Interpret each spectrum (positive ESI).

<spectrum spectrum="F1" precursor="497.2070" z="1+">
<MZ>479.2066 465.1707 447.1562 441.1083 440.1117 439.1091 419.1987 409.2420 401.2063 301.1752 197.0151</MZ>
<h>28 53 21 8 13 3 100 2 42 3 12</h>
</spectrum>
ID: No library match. Formula: undetermined. Observed at 4.5 min.

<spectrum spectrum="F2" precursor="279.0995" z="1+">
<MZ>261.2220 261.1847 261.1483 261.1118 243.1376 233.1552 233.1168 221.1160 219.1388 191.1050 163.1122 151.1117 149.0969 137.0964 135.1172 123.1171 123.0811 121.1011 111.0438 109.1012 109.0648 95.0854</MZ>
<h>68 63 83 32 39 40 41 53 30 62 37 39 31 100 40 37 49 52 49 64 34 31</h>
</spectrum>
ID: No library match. Formula: undetermined. Low-mass fragments fit 149.0969 C10H13O+, 137.0964 C9H13O+, 135.1172 C10H15+, 123.1171 C9H15+, 123.0811 C8H11O+, 121.1011 C9H13+, 109.1012 C8H13+, 109.0648 C7H9O+, 95.0854 C7H11+. Observed at 4.5 min.

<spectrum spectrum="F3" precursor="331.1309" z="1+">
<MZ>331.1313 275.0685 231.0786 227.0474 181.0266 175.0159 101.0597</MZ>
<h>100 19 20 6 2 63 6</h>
<assignment>"precursor" "C11H16O6P+ (C4H8 lost)" "C10H16O4P+ (C5H8O2 lost)" "C10H12O4P+ (C5H12O2 lost)" "" "C6H8O4P+ (C9H16O2 lost)" "C5H9O2+"</assignment>
</spectrum>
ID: Best ion formula, uncertain: C15H24O6P+. (p = 0.50). Observed at 4.5 min.
Ranked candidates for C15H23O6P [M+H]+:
  CCCCOP(=O)(OCC1(CO)COC1)Oc1ccccc1 (in silico) (15%)
  something else (85%)

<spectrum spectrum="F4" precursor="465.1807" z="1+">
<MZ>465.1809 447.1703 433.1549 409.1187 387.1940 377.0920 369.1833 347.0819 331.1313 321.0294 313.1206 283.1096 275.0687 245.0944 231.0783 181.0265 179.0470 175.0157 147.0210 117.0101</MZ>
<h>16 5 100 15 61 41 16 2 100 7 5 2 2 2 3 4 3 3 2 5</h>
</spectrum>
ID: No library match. Tentative formulas, best first: C20H35O8P2+, score 0.60. The first would be C20H34O8P2 as [M+H]+. If C20H35O8P2+: peaks explained: 447.1703 C20H33O7P2+, 433.1549 C19H31O7P2+, 409.1187 C16H27O8P2+, 377.0920 C15H23O7P2+, 369.1833 C19H30O5P+, 321.0294 C11H15O7P2+, 313.1206 C15H22O5P+, 181.0265 C5H10O5P+. Precursor loses CH4O to 433.1549, C4H8 to 409.1187. Observed at 4.5 min.

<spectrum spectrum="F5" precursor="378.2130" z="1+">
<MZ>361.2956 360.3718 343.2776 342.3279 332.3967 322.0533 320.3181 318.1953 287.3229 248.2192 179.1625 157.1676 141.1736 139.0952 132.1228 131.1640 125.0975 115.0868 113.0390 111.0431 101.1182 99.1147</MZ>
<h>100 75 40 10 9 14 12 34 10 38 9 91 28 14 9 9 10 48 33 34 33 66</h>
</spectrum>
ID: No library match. Formula: undetermined. Low-mass fragments fit 115.0868 C5H11N2O+, 113.0390 C9H5+. Observed at 4.6 min.

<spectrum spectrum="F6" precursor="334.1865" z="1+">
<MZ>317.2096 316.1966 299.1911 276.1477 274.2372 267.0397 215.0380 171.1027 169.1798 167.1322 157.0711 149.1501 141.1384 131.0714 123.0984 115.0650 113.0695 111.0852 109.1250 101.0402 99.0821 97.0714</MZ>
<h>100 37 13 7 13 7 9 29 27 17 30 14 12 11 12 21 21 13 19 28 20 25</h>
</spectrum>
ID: Ion formula C15H28NO7+; adduct and structure open. This scan alone may not settle the call. Some main peaks are unassigned, so the spectrum may be mixed. Observed at 4.6 min.

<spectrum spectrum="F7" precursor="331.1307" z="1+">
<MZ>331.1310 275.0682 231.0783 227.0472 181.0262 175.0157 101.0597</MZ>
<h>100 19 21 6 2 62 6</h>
<assignment>"precursor" "C11H16O6P+ (C4H8 lost)" "C10H16O4P+ (C5H8O2 lost)" "C10H12O4P+ (C5H12O2 lost)" "" "C6H8O4P+ (C9H16O2 lost)" "C5H9O2+"</assignment>
</spectrum>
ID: Best ion formula, uncertain: C15H24O6P+. (p = 0.50). Observed at 4.6 min.
Ranked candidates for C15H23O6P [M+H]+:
  CCCCOP(=O)(OCC1(CO)COC1)Oc1ccccc1 (in silico) (15%)
  something else (85%)

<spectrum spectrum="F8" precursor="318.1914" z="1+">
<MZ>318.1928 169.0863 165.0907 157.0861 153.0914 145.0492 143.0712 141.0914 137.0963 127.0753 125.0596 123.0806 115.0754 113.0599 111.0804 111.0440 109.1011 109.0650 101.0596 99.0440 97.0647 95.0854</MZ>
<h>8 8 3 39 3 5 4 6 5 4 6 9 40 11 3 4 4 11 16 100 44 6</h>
<assignment>"precursor" "C9H13O3+ (C6H15NO3 lost)" "" "C8H13O3+ (C7H15NO3 lost)" "" "C6H9O4+ (C9H19NO2 lost)" "" "C8H13O2+ (C7H15NO4 lost)" "C9H13O+ (C6H15NO5 lost)" "C7H11O2+ (C8H17NO4 lost)" "C7H9O2+ (C8H19NO4 lost)" "C8H11O+ (C7H17NO5 lost)" "C6H11O2+" "C6H9O2+" "" "" "" "C7H9O+" "C5H9O2+" "C5H7O2+" "C6H9O+" "C7H11+"</assignment>
</spectrum>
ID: Ion C15H28NO6+, likely [M+NH4]+ of C15H24O6; structure open. (p = 0.88). Observed at 4.6 min.
Ranked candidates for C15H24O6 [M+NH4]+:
  CC=COC1C(C2COC(C)(C)O2)OC2OC(C)(C)OC21 (11%)
  something else (89%)

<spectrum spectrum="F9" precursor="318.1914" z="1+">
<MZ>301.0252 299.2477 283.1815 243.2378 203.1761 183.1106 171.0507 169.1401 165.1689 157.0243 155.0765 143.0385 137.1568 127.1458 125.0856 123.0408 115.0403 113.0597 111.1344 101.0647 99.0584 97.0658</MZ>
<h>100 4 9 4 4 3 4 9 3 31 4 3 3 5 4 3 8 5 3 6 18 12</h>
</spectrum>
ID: Ion formula C15H28NO6+; adduct and structure open. This scan alone may not settle the call. Some main peaks are unassigned, so the spectrum may be mixed. Observed at 4.7 min.

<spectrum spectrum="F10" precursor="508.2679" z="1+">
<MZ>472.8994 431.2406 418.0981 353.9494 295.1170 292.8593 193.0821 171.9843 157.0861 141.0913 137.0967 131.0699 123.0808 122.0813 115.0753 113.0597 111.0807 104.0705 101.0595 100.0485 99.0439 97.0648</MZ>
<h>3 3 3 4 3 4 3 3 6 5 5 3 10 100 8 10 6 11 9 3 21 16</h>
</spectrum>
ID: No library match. Formula: undetermined. Low-mass fragments fit 157.0861 C8H13O3+, 141.0913 C8H13O2+, 123.0808 C8H11O+, 122.0813 C4H12NO3+, 113.0597 C6H9O2+, 111.0807 C7H11O+, 104.0705 C4H10NO2+, 97.0648 C6H9O+. Observed at 4.7 min.

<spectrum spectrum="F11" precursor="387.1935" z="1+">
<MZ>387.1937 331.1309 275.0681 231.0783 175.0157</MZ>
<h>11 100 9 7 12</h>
<assignment>"precursor" "C18H15N6O+ (C4H8 lost)" "" "" ""</assignment>
</spectrum>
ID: Best ion formula, uncertain: C22H23N6O+. Possibly formed in the source. (p = 0.70). Observed at 4.7 min.

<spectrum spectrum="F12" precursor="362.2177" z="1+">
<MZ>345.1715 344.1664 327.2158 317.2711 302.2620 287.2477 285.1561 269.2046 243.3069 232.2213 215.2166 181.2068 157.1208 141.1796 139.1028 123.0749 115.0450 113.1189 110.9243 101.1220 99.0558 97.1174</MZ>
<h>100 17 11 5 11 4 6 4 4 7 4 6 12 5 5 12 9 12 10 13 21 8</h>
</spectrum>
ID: Ion formula C17H32NO7+; adduct and structure open. This scan alone may not settle the call. Some main peaks are unassigned, so the spectrum may be mixed. Observed at 4.7 min.

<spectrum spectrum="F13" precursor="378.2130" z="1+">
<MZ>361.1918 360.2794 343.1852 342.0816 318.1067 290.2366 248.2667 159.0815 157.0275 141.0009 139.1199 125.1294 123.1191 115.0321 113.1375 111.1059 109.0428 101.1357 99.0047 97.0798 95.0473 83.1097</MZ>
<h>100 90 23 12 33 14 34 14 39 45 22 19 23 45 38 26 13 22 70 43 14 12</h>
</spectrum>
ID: Best ion formula, uncertain: C17H32NO8+. This scan alone may not settle the call. Some main peaks are unassigned, so the spectrum may be mixed. Observed at 4.8 min.

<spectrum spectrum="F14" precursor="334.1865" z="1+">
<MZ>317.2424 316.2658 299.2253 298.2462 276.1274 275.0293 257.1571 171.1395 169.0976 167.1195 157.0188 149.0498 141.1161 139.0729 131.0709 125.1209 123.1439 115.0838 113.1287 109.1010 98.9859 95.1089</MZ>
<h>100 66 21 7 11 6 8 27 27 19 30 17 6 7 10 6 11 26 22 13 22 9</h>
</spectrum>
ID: Ion formula C15H28NO7+; adduct and structure open. This scan alone may not settle the call. Some main peaks are unassigned, so the spectrum may be mixed. Observed at 4.8 min.

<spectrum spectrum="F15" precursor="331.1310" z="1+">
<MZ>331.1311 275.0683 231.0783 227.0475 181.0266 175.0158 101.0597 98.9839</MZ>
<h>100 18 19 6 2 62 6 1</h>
<assignment>"precursor" "C11H16O6P+ (C4H8 lost)" "C10H16O4P+ (C5H8O2 lost)" "C10H12O4P+ (C5H12O2 lost)" "" "C6H8O4P+ (C9H16O2 lost)" "C5H9O2+" ""</assignment>
</spectrum>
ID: Best ion formula, uncertain: C15H24O6P+. (p = 0.50). Observed at 4.8 min.
Ranked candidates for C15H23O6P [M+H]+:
  CCCCOP(=O)(OCC1(CO)COC1)Oc1ccccc1 (in silico) (15%)
  something else (85%)

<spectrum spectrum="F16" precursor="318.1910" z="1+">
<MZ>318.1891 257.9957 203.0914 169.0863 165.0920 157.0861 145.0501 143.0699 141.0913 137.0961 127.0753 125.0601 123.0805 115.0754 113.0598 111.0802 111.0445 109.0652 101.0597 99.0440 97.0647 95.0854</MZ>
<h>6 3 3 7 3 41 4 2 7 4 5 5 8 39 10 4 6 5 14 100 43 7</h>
<assignment>"precursor" "" "" "C9H13O3+ (C6H15NO3 lost)" "" "C8H13O3+ (C7H15NO3 lost)" "C6H9O4+ (C9H19NO2 lost)" "" "C8H13O2+ (C7H15NO4 lost)" "C9H13O+ (C6H15NO5 lost)" "C7H11O2+ (C8H17NO4 lost)" "C7H9O2+ (C8H19NO4 lost)" "C8H11O+ (C7H17NO5 lost)" "C6H11O2+" "C6H9O2+" "" "C6H7O2+" "C7H9O+" "C5H9O2+" "C5H7O2+" "C6H9O+" "C7H11+"</assignment>
</spectrum>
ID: Ion C15H28NO6+, likely [M+NH4]+ of C15H24O6; structure open. (p = 0.87). Observed at 4.8 min.
Ranked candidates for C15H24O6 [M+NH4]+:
  CC=COC1C(C2COC(C)(C)O2)OC2OC(C)(C)OC21 (11%)
  something else (89%)

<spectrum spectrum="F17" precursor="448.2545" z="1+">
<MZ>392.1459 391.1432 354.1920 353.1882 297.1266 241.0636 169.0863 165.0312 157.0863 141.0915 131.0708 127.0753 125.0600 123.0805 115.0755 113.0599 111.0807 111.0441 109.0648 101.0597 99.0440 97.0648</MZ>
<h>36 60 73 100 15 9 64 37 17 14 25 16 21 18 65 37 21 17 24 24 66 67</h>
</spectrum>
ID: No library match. Formula: undetermined. Low-mass fragments fit 157.0863 C8H13O3+, 141.0915 C8H13O2+, 131.0708 C6H11O3+, 125.0600 C7H9O2+, 123.0805 C8H11O+, 115.0755 C6H11O2+, 113.0599 C6H9O2+, 111.0807 C7H11O+, 111.0441 C6H7O2+, 109.0648 C7H9O+, 101.0597 C5H9O2+, 97.0648 C6H9O+. Observed at 4.8 min.

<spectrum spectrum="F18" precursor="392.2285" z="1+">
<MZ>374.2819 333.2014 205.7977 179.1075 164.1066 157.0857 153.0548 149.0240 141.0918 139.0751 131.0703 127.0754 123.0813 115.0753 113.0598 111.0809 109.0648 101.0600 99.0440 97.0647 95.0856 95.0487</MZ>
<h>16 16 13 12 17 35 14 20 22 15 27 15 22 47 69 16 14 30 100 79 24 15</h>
<assignment>"" "" "" "C11H15O2+" "C10H14NO+" "C8H13O3+" "C8H9O3+" "C8H5O3+" "C8H13O2+" "C8H11O2+" "C6H11O3+" "C7H11O2+" "C8H11O+" "C6H11O2+" "C6H9O2+" "C7H11O+" "C7H9O+" "C5H9O2+" "C5H7O2+" "C6H9O+" "C7H11+" "C6H7O+"</assignment>
</spectrum>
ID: Best ion formula, uncertain: C18H34NO8+. (p = 0.64). Observed at 4.8 min.

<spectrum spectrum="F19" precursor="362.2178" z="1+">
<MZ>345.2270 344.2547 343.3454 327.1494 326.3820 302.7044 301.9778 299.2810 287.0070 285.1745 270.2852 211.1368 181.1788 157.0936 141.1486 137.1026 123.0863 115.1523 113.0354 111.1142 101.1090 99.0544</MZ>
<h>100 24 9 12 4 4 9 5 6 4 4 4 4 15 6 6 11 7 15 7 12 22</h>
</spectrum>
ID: Ion formula C17H32NO7+; adduct and structure open. This scan alone may not settle the call. Some main peaks are unassigned, so the spectrum may be mixed. Observed at 4.9 min.

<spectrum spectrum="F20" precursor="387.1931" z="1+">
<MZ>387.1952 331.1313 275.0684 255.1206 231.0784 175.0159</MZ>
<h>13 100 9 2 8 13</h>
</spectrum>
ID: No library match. Tentative formulas, best first: C24H28NaO3+, score 0.15. Precursor loses C4H8 to 331.1313. Observed at 4.9 min.

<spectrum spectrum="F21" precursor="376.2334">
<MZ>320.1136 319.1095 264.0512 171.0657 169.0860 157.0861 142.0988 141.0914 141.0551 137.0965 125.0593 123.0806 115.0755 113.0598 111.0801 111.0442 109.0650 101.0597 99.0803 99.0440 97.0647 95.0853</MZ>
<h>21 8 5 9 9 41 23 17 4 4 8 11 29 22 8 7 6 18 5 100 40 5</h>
<assignment>"" "" "" "C8H11O4+" "C9H13O3+" "C8H13O3+" "" "C8H13O2+" "C7H9O3+" "C9H13O+" "C7H9O2+" "C8H11O+" "C6H11O2+" "C6H9O2+" "C7H11O+" "C6H7O2+" "C7H9O+" "C5H9O2+" "C6H11O+" "C5H7O2+" "C6H9O+" "C7H11+"</assignment>
</spectrum>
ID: Ion C18H34NO7+, likely [M+NH4]+ of C18H30O7; structure open. (p = 0.79). Observed at 4.9 min.

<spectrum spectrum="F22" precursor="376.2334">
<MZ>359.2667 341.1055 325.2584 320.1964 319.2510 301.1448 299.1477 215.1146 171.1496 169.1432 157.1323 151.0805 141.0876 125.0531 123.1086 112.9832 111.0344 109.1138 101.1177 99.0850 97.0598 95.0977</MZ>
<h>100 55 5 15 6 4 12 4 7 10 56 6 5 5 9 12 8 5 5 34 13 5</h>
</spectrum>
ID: Best ion formula, uncertain: C18H34NO7+. This scan alone may not settle the call. Some main peaks are unassigned, so the spectrum may be mixed. Observed at 4.9 min.

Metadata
Species: Homo sapiens
MS platform: LTQ Velos ETD
This injection: method: LC-MS/MS lipidomics positive mode; material: blood plasma; clinical group: reference population, no known metabolic disease
Title: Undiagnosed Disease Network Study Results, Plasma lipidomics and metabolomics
